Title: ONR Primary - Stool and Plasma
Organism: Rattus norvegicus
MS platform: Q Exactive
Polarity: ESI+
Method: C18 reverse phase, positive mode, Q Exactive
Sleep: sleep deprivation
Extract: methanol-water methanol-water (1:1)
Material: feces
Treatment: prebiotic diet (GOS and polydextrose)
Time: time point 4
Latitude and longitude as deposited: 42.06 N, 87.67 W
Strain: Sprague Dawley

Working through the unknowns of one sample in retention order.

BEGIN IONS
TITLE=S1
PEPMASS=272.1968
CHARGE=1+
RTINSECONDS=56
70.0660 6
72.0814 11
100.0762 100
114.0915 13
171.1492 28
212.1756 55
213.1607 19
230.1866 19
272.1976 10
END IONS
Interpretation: Tentatively N-[4-[3-acetamidopropyl(acetyl)amino]butyl]acetamide, CC(=O)NCCCCN(CCCNC(C)=O)C(C)=O (C13H25N3O3, [M+H]+). Class: Carboxylic acids and derivatives.
Assigned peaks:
70.0660 C4H8N+
72.0814 C4H10N+
100.0762 C5H10NO+
114.0915 C6H12NO+
171.1492 C9H19N2O+
212.1756 C11H22N3O+
213.1607 C11H21N2O2+
230.1866 C11H24N3O2+
272.1976 C13H26N3O3+ precursor
Structure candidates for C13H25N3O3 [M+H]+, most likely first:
N-[4-[3-acetamidopropyl(acetyl)amino]butyl]acetamide, CC(=O)NCCCCN(CCCNC(C)=O)C(C)=O, p=56%
none of these, p=44%

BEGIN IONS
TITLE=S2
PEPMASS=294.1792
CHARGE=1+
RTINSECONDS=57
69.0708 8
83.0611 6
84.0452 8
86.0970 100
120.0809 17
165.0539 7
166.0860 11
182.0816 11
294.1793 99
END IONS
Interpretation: C13H25N3NaO3+; most likely C13H25N3O3 as [M+Na]+. No structure assigned. Class: Carboxylic acids and derivatives. This ion alone may not settle the call.
Assigned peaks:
69.0708 C5H9+
83.0611 C4H7N2+
84.0452 C4H6NO+
86.0970 C5H12N+
120.0809 C8H10N+
166.0860 C9H12NO2+
182.0816 C9H12NO3+
294.1793 C13H25N3NaO3+ precursor

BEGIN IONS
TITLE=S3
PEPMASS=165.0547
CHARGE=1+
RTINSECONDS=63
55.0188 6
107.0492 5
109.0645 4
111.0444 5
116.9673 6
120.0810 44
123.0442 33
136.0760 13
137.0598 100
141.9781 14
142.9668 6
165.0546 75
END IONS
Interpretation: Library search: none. No confident formula. Neutral losses: CO to 137.0598, C2H2O to 123.0442. Low-mass fragments fit 123.0442 C7H7O2+, 107.0492 C7H7O+.
